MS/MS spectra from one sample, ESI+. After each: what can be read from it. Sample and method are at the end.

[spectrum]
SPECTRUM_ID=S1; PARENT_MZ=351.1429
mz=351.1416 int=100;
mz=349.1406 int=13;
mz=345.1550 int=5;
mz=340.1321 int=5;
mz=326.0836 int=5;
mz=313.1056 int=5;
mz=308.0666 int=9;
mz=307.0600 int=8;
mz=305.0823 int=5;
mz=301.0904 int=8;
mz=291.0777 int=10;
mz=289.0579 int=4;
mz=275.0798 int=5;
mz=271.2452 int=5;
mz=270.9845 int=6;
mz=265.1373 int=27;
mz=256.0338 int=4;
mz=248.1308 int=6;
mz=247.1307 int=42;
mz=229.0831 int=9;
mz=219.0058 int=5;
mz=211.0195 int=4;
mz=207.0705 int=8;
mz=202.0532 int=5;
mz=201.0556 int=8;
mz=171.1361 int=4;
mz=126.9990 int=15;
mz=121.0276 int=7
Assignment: Ion formula C16H24NaO7+; adduct and structure open. This scan alone may not settle the call. RT = 158 s

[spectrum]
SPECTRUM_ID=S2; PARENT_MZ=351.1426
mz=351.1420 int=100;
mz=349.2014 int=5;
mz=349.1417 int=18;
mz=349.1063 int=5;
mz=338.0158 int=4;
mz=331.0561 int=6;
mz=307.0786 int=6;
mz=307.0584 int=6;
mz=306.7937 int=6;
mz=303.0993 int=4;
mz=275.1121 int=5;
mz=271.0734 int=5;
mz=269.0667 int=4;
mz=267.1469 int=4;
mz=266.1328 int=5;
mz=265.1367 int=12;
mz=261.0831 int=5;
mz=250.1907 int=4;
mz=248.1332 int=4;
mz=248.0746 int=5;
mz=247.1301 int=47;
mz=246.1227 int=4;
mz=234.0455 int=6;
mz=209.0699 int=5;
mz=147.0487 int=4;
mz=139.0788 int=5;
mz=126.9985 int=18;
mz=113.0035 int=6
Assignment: Ion formula C16H24NaO7+; adduct and structure open. This scan alone may not settle the call. RT = 159 s

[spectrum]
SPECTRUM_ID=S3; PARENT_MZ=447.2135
mz=447.2140 int=96 C23H31N2O7+ (precursor);
mz=444.6675 int=6;
mz=419.1675 int=6;
mz=409.0411 int=7;
mz=385.1182 int=9;
mz=382.9212 int=7;
mz=380.0303 int=8;
mz=378.0995 int=7;
mz=296.0971 int=7;
mz=279.1681 int=8;
mz=279.1060 int=7;
mz=271.1228 int=8;
mz=267.1205 int=8;
mz=227.0540 int=10;
mz=211.1112 int=7 C15H15O+;
mz=207.0672 int=10 C14H9NO+•;
mz=205.0659 int=10 C15H9O+;
mz=202.0569 int=8;
mz=177.0567 int=14 C13H7N+•;
mz=175.1542 int=9;
mz=163.1173 int=8;
mz=152.1054 int=12;
mz=148.0769 int=9;
mz=135.0629 int=6;
mz=134.0604 int=100 C8H8NO+;
mz=121.0975 int=22 C4H13N2O2+;
mz=121.0648 int=43 C8H9O+;
mz=116.0512 int=8
Assignment: Ion C23H31N2O7+, likely [M+H]+ of C23H30N2O7; structure open. This scan alone may not settle the call. (p = 0.92). RT = 160 s.
Ranked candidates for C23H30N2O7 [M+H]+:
CNCCc1ccc(OC2OC(COC(=O)c3ccccc3NC)C(O)C(O)C2O)cc1 (in silico) (16%)
none of these (84%)

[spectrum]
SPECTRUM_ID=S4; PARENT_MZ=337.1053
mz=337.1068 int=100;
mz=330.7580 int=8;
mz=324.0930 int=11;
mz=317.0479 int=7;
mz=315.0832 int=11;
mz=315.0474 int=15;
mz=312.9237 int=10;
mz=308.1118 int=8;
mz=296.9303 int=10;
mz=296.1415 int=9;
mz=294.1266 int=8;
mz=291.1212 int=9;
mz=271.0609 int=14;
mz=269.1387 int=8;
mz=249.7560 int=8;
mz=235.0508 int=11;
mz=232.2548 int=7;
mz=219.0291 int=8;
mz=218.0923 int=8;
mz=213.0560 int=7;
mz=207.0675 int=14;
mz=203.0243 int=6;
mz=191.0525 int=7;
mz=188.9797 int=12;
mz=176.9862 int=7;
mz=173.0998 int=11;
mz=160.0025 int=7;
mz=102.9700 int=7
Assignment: Ion formula probably C18H18NaO5+. This scan alone may not settle the call. RT = 160 s

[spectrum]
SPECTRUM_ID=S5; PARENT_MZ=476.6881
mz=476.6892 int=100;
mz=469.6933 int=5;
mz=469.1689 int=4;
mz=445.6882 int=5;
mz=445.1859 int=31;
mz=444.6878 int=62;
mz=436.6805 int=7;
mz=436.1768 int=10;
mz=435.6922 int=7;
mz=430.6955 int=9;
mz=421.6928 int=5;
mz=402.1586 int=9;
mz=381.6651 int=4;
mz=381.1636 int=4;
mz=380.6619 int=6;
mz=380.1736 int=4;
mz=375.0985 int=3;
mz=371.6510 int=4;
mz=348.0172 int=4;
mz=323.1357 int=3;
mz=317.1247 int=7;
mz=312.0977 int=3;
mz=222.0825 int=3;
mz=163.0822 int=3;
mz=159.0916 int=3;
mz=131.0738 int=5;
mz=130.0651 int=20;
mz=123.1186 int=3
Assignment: Low-mass fragments fit 159.0916 C10H11N2+, 130.0651 C9H8N+. RT = 161 s

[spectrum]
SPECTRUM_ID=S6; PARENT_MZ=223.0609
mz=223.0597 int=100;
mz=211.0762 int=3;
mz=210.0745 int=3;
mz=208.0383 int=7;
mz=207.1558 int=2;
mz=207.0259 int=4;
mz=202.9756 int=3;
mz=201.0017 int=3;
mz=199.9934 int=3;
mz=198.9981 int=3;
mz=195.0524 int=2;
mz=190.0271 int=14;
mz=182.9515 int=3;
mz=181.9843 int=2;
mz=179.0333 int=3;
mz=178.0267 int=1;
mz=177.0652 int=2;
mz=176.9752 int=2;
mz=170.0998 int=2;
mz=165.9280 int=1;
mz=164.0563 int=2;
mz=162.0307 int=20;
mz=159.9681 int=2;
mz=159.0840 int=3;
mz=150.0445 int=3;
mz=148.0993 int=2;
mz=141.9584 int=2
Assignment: Ion C11H11O5+, likely [M+H]+ of C11H10O5; structure open. RT = 168 s

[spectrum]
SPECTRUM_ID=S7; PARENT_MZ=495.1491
mz=495.1484 int=100 C21H28NaO12+ (precursor);
mz=440.1256 int=2;
mz=410.1132 int=7;
mz=409.1107 int=40 C17H22NaO10+ (C4H6O2 lost);
mz=391.1094 int=4;
mz=383.1063 int=2;
mz=349.1278 int=2 C18H21O7+;
mz=349.0896 int=2 C15H18NaO8+;
mz=331.0932 int=1;
mz=315.0783 int=1;
mz=280.0264 int=2;
mz=265.0805 int=2;
mz=251.1225 int=2;
mz=247.0983 int=1;
mz=245.0829 int=2;
mz=237.0296 int=3;
mz=230.0896 int=2;
mz=229.0867 int=6 C14H13O3+;
mz=219.0207 int=2;
mz=209.1599 int=2;
mz=208.0658 int=4;
mz=207.0637 int=20 C9H12NaO4+;
mz=203.0254 int=2;
mz=177.0513 int=4;
mz=175.1484 int=1;
mz=175.0412 int=6;
mz=147.0425 int=3 C7H8NaO2+;
mz=129.0536 int=2
Assignment: [M+Na]+ of C21H28O12; a weak lead is COc1cc(C=CC(=O)OCC2OC(OC(C)(C)C(=O)O)C(O)C(O)C2O)cc(OC)c1O or something close to it. Likely class: Cinnamic acids and derivatives. This scan alone may not settle the call. (p = 0.64). RT = 168 s.
Ranked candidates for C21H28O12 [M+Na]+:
COc1cc(C=CC(=O)OCC2OC(OC(C)(C)C(=O)O)C(O)C(O)C2O)cc(OC)c1O (64%)
none of these (36%)

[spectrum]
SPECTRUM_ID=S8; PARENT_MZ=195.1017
mz=195.1009 int=99 C11H15O3+ (precursor);
mz=182.0496 int=3;
mz=180.0141 int=3;
mz=179.0584 int=4;
mz=170.0391 int=3;
mz=166.9024 int=4;
mz=164.0776 int=3;
mz=163.0762 int=65 C10H11O2+ (CH4O lost);
mz=155.0685 int=8;
mz=154.0626 int=100 C8H10O3+•;
mz=152.0347 int=5;
mz=140.0495 int=5;
mz=139.0384 int=12 C7H7O3+ (C4H8 lost);
mz=135.0810 int=16 C9H11O+ (C2H4O2 lost);
mz=111.0409 int=3;
mz=107.0513 int=11;
mz=103.0535 int=7 C8H7+ (C3H8O3 lost);
mz=95.0851 int=3
Assignment: Ion C11H15O3+, likely [M+H]+ of C11H14O3; structure open. This scan alone may not settle the call. (p = 0.83). RT = 169 s.
Ranked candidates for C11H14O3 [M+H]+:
Methoxyeugenol, C=CCc1cc(OC)c(O)c(OC)c1 (28%)
2,5-Dimethoxy-4-(2-propenyl)phenol, C=CCc1cc(OC)c(O)cc1OC (9%)
2,3-dimethoxy-4-prop-2-enylphenol, C=CCc1ccc(O)c(OC)c1OC (5%)
C=CCc1cc(O)c(OC)c(OC)c1 (5%)
2,4-dimethoxy-5-prop-2-enylphenol, C=CCc1cc(O)c(OC)cc1OC (3%)
none of these (50%)

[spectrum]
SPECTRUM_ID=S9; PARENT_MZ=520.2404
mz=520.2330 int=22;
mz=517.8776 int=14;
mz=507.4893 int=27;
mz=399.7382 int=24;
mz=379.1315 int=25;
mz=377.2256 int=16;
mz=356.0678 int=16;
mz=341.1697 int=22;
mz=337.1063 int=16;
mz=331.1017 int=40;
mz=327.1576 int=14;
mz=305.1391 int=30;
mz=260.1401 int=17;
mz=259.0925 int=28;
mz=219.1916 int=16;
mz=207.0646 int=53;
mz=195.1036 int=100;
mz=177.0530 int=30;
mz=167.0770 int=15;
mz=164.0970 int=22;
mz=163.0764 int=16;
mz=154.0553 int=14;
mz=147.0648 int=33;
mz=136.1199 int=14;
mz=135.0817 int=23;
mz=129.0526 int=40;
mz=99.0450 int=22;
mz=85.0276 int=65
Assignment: Ion formula probably C23H38NO12+. This scan alone may not settle the call. RT = 171 s

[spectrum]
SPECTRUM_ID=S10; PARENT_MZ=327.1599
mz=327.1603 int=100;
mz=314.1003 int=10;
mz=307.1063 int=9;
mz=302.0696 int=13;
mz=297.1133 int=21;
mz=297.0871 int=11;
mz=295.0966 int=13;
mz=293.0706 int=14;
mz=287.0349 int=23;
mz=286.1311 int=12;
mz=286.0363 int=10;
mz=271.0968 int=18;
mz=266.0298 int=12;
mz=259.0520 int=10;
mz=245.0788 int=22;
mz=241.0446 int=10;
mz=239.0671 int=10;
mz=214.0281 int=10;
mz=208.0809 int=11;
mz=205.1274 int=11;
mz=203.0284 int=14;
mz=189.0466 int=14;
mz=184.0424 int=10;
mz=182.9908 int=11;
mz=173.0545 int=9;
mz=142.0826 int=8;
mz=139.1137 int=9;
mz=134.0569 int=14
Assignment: Ion formula probably C20H23O4+. Much of the strong signal is not assigned to this ion. RT = 176 s

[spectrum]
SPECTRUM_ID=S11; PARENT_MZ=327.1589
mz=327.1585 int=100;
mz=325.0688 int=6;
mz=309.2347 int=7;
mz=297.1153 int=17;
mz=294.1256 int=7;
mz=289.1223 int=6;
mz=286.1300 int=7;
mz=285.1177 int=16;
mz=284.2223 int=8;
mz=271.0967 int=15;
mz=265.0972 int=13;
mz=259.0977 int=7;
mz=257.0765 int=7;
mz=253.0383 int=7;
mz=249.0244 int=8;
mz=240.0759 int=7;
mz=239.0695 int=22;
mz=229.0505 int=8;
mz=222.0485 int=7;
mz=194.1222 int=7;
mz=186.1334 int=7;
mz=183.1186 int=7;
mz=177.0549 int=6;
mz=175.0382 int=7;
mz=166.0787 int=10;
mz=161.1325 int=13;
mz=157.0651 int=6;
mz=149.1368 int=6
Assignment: Ion formula probably C20H23O4+. RT = 181 s

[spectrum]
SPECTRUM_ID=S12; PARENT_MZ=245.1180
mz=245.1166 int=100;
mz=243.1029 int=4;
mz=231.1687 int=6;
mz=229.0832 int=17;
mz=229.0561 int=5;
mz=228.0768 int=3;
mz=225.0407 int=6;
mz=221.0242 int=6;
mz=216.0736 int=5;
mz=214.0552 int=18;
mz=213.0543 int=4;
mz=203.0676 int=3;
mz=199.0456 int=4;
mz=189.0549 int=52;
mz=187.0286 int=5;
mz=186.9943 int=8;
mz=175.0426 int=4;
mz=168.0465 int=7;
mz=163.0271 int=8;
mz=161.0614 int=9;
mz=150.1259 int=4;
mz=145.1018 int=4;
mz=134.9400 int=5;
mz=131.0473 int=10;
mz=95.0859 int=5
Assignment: Ion C15H17O3+, likely [M+H]+ of C15H16O3; structure open. RT = 182 s

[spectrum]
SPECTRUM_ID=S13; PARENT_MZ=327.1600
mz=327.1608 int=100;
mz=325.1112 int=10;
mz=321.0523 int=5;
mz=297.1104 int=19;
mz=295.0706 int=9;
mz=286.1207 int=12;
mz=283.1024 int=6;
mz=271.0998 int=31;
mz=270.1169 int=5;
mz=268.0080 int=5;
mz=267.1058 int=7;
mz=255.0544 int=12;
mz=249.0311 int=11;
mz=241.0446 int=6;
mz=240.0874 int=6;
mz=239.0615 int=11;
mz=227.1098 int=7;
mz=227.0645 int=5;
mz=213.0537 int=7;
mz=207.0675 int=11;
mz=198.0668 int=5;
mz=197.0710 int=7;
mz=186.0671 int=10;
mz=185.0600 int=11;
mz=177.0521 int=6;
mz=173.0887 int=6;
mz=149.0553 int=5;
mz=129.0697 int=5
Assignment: Ion formula probably C20H23O4+. RT = 185 s

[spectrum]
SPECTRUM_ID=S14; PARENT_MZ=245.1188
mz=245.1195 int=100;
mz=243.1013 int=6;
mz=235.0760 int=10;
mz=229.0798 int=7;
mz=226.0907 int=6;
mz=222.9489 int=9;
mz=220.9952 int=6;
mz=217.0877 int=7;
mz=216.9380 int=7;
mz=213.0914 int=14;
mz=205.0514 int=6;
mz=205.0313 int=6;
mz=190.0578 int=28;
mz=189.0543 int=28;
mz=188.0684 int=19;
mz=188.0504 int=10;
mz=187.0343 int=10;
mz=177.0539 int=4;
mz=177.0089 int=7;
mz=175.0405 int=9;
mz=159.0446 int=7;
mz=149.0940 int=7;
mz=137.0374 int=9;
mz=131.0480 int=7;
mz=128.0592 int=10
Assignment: Neutral losses: C2H4 to 217.0877, CH4O to 213.0914. RT = 185 s

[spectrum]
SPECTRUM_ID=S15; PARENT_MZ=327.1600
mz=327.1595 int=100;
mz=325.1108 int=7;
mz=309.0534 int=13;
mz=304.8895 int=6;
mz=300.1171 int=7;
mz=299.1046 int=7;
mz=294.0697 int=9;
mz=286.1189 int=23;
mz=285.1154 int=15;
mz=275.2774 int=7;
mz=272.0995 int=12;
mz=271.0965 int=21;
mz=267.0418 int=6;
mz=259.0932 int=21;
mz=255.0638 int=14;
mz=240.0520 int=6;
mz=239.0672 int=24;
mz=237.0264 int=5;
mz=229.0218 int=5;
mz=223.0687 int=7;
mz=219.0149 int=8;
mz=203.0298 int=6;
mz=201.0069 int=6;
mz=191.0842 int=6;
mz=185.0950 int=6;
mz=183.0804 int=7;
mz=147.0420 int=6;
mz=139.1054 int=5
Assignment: Ion C20H23O4+, likely [M+H]+ of C20H22O4; structure open. RT = 186 s

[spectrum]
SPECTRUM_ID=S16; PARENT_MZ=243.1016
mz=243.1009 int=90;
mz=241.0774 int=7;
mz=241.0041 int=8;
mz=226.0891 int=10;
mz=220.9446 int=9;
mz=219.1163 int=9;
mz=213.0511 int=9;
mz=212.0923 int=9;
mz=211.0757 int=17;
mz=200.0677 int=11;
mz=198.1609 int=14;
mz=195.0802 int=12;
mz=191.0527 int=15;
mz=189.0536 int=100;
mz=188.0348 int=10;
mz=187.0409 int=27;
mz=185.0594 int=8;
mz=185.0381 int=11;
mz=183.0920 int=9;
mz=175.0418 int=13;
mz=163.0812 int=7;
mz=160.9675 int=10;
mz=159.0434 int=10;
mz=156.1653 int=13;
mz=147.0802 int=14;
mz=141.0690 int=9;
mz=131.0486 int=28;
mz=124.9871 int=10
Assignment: Ion C15H15O3+, likely [M+H]+ of C15H14O3; structure open. RT = 187 s

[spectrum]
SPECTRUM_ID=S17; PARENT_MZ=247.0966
mz=247.0965 int=90 C14H15O4+ (precursor);
mz=245.1182 int=3;
mz=231.2550 int=4;
mz=231.0458 int=3;
mz=230.0906 int=12;
mz=229.0868 int=100 C14H13O3+ (H2O lost);
mz=215.0750 int=5;
mz=214.0632 int=29 C13H10O3+•;
mz=213.0544 int=20 C13H9O3+ (CH6O lost);
mz=211.0742 int=5;
mz=201.0923 int=4;
mz=194.0680 int=4;
mz=193.0658 int=4;
mz=190.0599 int=4;
mz=189.0527 int=12;
mz=186.0679 int=3;
mz=185.0579 int=6;
mz=176.0475 int=4;
mz=175.0246 int=4;
mz=173.0997 int=4;
mz=171.0800 int=4;
mz=171.0400 int=4;
mz=168.0413 int=4;
mz=158.0754 int=7;
mz=157.0667 int=4;
mz=155.0923 int=5;
mz=152.0596 int=6;
mz=104.0815 int=4
Assignment: Ion C14H15O4+, likely [M+H]+ of C14H14O4; structure open. This scan alone may not settle the call. (p = 0.70). RT = 189 s.
Ranked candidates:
Marmesin, CC(C)(O)C1Cc2cc3ccc(=O)oc3cc2O1 as [M+H]+ (8%)
Aegelinol, CC1(C)Oc2cc3oc(=O)ccc3cc2CC1O as [M+H]+ (7%)
Peusedanol, CC(C)(O)C(O)Cc1cc2ccc(=O)oc2cc1O as [M+H-H2O]+ (4%)
none of these (81%)

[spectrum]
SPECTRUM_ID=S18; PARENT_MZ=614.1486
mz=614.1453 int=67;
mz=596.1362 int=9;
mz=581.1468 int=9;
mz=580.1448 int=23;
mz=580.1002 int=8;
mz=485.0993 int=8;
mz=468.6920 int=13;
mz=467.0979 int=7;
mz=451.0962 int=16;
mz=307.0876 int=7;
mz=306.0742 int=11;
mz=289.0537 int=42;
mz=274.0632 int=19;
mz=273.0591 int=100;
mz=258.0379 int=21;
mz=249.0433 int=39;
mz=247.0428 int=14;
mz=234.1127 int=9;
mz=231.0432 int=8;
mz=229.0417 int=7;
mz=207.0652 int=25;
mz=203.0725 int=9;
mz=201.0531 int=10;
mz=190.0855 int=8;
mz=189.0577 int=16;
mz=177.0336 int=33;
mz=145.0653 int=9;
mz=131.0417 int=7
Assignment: Formula candidates: C27H29NNaO14+ (score 0.52, explains 89%). Top candidate: [M+Na]+ of C27H29NO14. Under C27H29NNaO14+: assigned ions: 596.1362 C27H27NNaO13+, 467.0979 C24H19O10+, 307.0876 C8H19O12+, 306.0742 C16H13NNaO4+, 289.0537 C9H14NaO9+, 273.0591 C9H14NaO8+, 258.0379 C11H9NNaO5+, 247.0428 C7H12NaO8+, 234.1127 C13H16NO3+, 207.0652 C11H11O4+, 201.0531 C10H10NaO3+, 190.0855 C11H12NO2+, 145.0653 C10H9O+. RT = 191 s

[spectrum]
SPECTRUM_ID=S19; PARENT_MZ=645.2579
mz=585.2430 int=11;
mz=565.3016 int=12 C30H45O10+ (SO3 lost);
mz=525.2164 int=9 C26H37O9S+;
mz=506.2860 int=45;
mz=505.2816 int=94;
mz=488.2769 int=10 C28H40O7+•;
mz=487.2730 int=19;
mz=463.2710 int=21 C26H39O7+;
mz=446.2621 int=22;
mz=445.2584 int=100 C26H37O6+;
mz=428.2500 int=13;
mz=427.2480 int=51 C26H35O5+;
mz=417.2601 int=11;
mz=410.2319 int=10;
mz=409.2378 int=45 C26H33O4+;
mz=403.2562 int=9;
mz=399.2514 int=36;
mz=391.2301 int=19 C23H35O3S+;
mz=383.2680 int=15;
mz=382.2466 int=9;
mz=381.2441 int=29 C25H33O3+;
mz=363.2347 int=13 C22H35O2S+;
mz=339.2318 int=10 C23H31O2+;
mz=321.2229 int=14;
mz=317.1807 int=9;
mz=269.1547 int=8 C18H21O2+;
mz=213.1302 int=8 C12H21OS+;
mz=145.1010 int=17 C11H13+
Assignment: Ion C30H45O13S+, likely [M+H]+ of C30H44O13S; structure open. (p = 0.80). RT = 192 s

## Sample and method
Species: Citrus sinensis
Mass spectrometer: maXis 4G
Preparation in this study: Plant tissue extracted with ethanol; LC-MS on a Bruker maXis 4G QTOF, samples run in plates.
Material: Roots
Genotype: rootstock: Sour Orange
Health: Survivor
Strain: Parson Brown
Hlb disease rating: 2
Study: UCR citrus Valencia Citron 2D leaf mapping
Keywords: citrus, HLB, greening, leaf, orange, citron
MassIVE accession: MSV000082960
